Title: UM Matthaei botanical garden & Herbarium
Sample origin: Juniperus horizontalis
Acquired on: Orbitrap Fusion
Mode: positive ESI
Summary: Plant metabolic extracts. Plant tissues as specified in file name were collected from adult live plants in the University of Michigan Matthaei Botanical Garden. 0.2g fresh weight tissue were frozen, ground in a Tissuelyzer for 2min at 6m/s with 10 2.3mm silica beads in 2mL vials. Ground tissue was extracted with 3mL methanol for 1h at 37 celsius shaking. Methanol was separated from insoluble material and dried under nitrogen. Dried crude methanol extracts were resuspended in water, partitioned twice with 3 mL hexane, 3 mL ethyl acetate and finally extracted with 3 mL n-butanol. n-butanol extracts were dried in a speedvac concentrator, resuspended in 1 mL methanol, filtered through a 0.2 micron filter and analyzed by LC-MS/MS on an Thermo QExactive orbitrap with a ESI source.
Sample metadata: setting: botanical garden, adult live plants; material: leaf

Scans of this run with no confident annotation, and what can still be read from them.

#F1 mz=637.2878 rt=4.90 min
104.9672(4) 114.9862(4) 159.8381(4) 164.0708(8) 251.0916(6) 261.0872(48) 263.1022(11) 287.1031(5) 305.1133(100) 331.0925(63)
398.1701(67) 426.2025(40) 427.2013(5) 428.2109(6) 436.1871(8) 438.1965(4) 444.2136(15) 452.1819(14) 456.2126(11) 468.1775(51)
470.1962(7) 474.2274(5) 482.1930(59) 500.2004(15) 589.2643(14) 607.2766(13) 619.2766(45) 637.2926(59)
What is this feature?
Precursor loses H2O to 619.2766, CH2O to 607.2766. Ranked ion formulas (unconfirmed): C33H41N4O9+ (score 0.13, explains 96%).

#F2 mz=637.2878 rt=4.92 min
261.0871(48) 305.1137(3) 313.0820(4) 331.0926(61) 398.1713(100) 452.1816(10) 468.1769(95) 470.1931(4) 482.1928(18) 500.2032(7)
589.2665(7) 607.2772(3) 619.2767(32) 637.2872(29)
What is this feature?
Precursor loses H2O to 619.2767. Ranked ion formulas (unconfirmed): C33H41N4O9+ (score 0.11, explains 100%).

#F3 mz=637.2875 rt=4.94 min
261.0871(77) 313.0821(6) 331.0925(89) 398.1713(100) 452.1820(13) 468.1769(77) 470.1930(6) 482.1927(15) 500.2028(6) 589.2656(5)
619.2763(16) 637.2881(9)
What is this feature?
Precursor loses H2O to 619.2763. Ranked ion formulas (unconfirmed): C33H41N4O9+ (score 0.17, explains 100%).

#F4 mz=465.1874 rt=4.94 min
285.1238(4)[C16H17N2O3+] 302.0743(2) 303.0497(11)[C15H11O7+] 303.0778(4) 303.1341(100)[C16H19N2O4+] 319.0441(2) 333.0606(12)[C16H13O8+]
Identity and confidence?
Ion C22H29N2O9+, likely [M+H]+ of C22H28N2O9; structure open. (p = 0.76)

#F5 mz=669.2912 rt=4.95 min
79.0551(3) 81.0343(2) 81.0706(22)[C6H9+] 85.0292(2) 93.0704(7)[C7H9+] 97.0288(3) 109.0287(3) 111.0444(3) 121.1015(12)[C9H13+] 127.0393(3)
137.0598(24)[C8H9O2+] 147.0805(3) 149.0963(100)[C10H13O+] 151.0756(4)[C9H11O2+] 167.1069(24)[C10H15O2+] 187.0760(4) 189.0911(2) 201.0912(7)[C13H13O2+] 217.0864(3) 271.0961(3)
291.1005(5) 293.1388(21)[C16H21O5+] 305.1133(3) 311.1539(10) 323.1280(10)[C20H19O4+] 325.1438(10)[C20H21O4+] 329.1586(5)[C16H25O7+] 341.1386(9)[C20H21O5+]
Annotation?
Ion formula probably C36H45O12+. (p = 0.78)

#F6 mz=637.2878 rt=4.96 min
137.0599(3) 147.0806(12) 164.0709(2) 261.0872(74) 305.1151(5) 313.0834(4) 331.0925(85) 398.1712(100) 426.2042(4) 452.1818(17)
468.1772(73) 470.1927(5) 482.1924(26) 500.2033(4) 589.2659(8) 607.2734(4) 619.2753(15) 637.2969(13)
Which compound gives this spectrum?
Ranked ion formulas (unconfirmed): C33H41N4O9+ (score 0.11, explains 94%).

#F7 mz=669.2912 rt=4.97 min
79.0548(4)[C6H7+] 81.0342(2) 81.0705(23)[C6H9+] 93.0704(7)[C7H9+] 97.0290(3) 109.0288(3) 121.1015(13)[C9H13+] 127.0393(2) 137.0599(28)[C8H9O2+] 139.1117(2)
147.0804(2) 149.0963(100)[C10H13O+] 151.0755(5)[C9H11O2+] 167.1068(28)[C10H15O2+] 175.0755(3) 187.0753(5)[C12H11O2+] 189.0914(3) 201.0909(7)[C13H13O2+] 217.0858(3) 271.0974(4)
291.1019(4) 293.1391(23)[C16H21O5+] 305.1142(3) 311.1541(9) 323.1284(10)[C20H19O4+] 325.1439(11)[C20H21O4+] 329.1599(4)[C16H25O7+] 341.1376(10)[C20H21O5+]
Annotation?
Ion formula probably C36H45O12+. (p = 0.78)

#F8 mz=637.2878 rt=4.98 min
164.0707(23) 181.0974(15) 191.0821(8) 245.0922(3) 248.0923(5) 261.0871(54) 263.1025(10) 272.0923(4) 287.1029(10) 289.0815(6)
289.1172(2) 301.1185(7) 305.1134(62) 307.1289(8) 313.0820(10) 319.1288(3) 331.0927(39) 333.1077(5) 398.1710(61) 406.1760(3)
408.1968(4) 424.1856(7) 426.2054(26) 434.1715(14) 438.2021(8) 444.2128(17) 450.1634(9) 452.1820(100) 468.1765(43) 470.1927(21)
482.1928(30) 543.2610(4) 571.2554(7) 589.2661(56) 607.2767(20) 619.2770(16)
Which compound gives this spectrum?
Precursor loses H2O to 619.2770, CH2O to 607.2767. Ranked ion formulas (unconfirmed): C33H41N4O9+ (score 0.10, explains 100%).

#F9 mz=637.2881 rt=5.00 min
140.0706(5)[C7H10NO2+] 164.0707(41)[C9H10NO2+] 181.0972(25)[C9H13N2O2+] 191.0816(16)[C10H11N2O2+] 245.0921(5)[C13H13N2O3+] 248.0920(9)[C13H14NO4+] 261.0871(24)[C13H13N2O4+] 263.1028(18)[C13H15N2O4+] 272.0914(7)[C15H14NO4+] 287.1027(15)[C15H15N2O4+]
289.0821(10)[C14H13N2O5+] 301.1186(8)[C16H17N2O4+] 305.1133(100)[C15H17N2O5+] 307.1290(14)[C15H19N2O5+] 313.0820(10)[C16H13N2O5+] 319.1292(5)[C16H19N2O5+] 331.0922(13)[C16H15N2O6+] 333.1081(9)[C16H17N2O6+] 398.1702(24)[C21H24N3O5+] 406.1758(4)[C23H24N3O4+]
408.1984(5) 424.1867(10)[C23H26N3O5+] 426.2059(43) 434.1715(9)[C24H24N3O5+] 438.2022(13)[C24H28N3O5+] 444.2132(29)[C23H30N3O6+] 450.1618(13)[C21H26N2O9+•] 452.1818(91)[C24H26N3O6+] 468.1752(26)[C24H26N3O7+] 470.1924(34)[C24H28N3O7+]
482.1930(12)[C25H28N3O7+] 543.2617(7) 571.2547(11)[C32H35N4O6+ (loss of CH6O3)] 589.2661(77)[C32H37N4O7+ (loss of CH4O2)] 607.2767(32)[C32H39N4O8+ (loss of CH2O)] 619.2764(13)[C33H39N4O8+ (loss of H2O)]
Annotation?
Ion formula probably C33H41N4O9+. Another ion of the same compound would help confirm this. (p = 0.51)

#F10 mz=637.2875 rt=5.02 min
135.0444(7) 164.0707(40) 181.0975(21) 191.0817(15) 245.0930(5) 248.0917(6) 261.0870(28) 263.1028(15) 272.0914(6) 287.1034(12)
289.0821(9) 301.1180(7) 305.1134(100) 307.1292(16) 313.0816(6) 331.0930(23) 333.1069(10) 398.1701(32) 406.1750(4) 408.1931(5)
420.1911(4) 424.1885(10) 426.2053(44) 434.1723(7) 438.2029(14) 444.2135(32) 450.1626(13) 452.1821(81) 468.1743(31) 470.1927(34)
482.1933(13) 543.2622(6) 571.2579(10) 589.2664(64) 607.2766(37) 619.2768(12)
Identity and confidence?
Precursor loses H2O to 619.2768, CH2O to 607.2766. Ranked ion formulas (unconfirmed): C33H41N4O9+ (score 0.09, explains 95%).

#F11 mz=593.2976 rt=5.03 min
85.0290(2) 123.0448(3) 127.0391(2) 139.0392(3) 163.0393(2) 193.0504(2) 196.8624(2) 261.0870(45)[C13H13N2O4+] 261.1261(2) 287.0530(4)
287.1028(100)[C15H15N2O4+] 377.3026(2) 398.1198(3) 398.1714(65)[C21H24N3O5+] 408.1920(12)[C23H26N3O4+] 424.1870(76)[C23H26N3O5+] 438.2036(13)[C24H28N3O5+] 456.2146(2) 545.2702(9) 575.2879(15)[C32H39N4O6+ (loss of H2O)]
Best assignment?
Ion formula probably C32H41N4O7+. (p = 0.50)

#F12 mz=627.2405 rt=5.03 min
88.9985(3) 134.0598(24)[C8H8NO+] 178.0500(8)[C9H8NO3+] 211.9002(4) 257.7688(4) 270.1337(13)[C13H20NO5+] 285.1233(16)[C16H17N2O3+] 288.1436(33)[C13H22NO6+] 303.1344(8)[C16H19N2O4+] 421.1971(10)[C21H29N2O7+]
429.1632(9) 447.1782(18)[C22H27N2O8+] 465.1874(100)[C22H29N2O9+] 589.2211(4) 627.2410(18)[C28H39N2O14+ (precursor)]
Best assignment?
Ion C28H39N2O14+, likely [M+H]+ of C28H38N2O14; structure open. (p = 0.75)

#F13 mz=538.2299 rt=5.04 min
85.0291(7)[C4H5O2+] 97.0289(2) 127.0392(2) 131.0492(4) 137.0599(83)[C8H9O2+] 145.0500(4) 163.0755(12)[C10H11O2+] 179.0700(2) 223.0967(6)[C12H15O4+] 263.1072(3)
291.1018(14)[C19H15O3+] 305.1176(5) 309.1130(3) 323.1280(29) 341.1385(100)[C20H21O5+] 359.1490(58)[C20H23O6+]
Annotation?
[M+NH4]+ of C26H32O11; a weak lead is Matairesinoside, COc1cc(CC2COC(=O)C2Cc2ccc(OC3OC(CO)C(O)C(O)C3O)c(OC)c2)ccc1O or something close to it. Class: Lignan glycosides. (p = 0.53).
Possible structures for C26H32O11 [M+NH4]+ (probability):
- Matairesinoside, COc1cc(CC2COC(=O)C2Cc2ccc(OC3OC(CO)C(O)C(O)C3O)c(OC)c2)ccc1O 0.53
- Styraxlignolide d, COc1cc(CC2C(=O)OCC2Cc2ccc(OC3OC(CO)C(O)C(O)C3O)c(OC)c2)ccc1O 0.08
- something else 0.39

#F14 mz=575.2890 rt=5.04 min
109.0288(3) 133.0651(4) 137.0592(2) 147.1170(3) 161.0599(18)[C10H9O2+] 161.1324(3) 171.1176(2) 175.1118(4) 189.1269(10)[C13H17O+] 217.1227(37)[C14H17O2+]
235.1333(4) 258.0767(3) 361.1653(9) 379.1772(3) 408.1923(70)[C23H26N3O4+] 413.0698(6) 413.1479(4) 431.0755(3) 438.2029(100)[C24H28N3O5+] 473.0905(2)
545.2766(14)[C31H37N4O5+ (loss of CH2O)] 575.2882(72)[C32H39N4O6+ (precursor)]
Which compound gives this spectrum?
Ion formula probably C32H39N4O6+. (p = 0.63)

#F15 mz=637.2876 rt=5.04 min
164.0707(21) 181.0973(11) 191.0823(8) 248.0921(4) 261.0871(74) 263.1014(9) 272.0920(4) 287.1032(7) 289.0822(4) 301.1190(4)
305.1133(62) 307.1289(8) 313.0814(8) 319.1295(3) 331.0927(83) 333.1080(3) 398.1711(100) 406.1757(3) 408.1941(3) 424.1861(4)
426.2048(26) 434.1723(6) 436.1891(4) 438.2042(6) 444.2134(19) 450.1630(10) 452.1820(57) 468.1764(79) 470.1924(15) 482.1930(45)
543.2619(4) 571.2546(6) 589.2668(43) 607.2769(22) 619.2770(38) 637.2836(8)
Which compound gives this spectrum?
Precursor loses H2O to 619.2770, CH2O to 607.2769. Ranked ion formulas (unconfirmed): C33H41N4O9+ (score 0.17, explains 100%).

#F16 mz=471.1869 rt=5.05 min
81.0705(36)[C6H9+] 85.0291(3) 93.0705(3) 97.0292(3) 109.0286(2) 111.0443(3) 121.1015(13)[C9H13+] 127.0390(4) 139.1119(4) 143.0340(37)[C6H7O4+]
145.0498(3) 149.0963(100)[C10H13O+] 167.1068(45)[C10H15O2+] 237.0764(2) 273.1854(3) 291.1967(4) 293.1384(25)[C16H21O5+] 311.1490(23)[C16H23O6+] 329.1596(12)[C16H25O7+] 453.2497(6)
Best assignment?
Ion C22H31O11+, likely [M+H]+ of C22H30O11; structure open. Class: Saccharolipids. (p = 0.87).
Possible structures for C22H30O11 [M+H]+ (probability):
- CC(C)(O)C1CC=C(C(=O)OCC2OC(Oc3c(CO)occc3=O)C(O)C(O)C2O)CC1 (in silico) 0.20
- something else 0.80
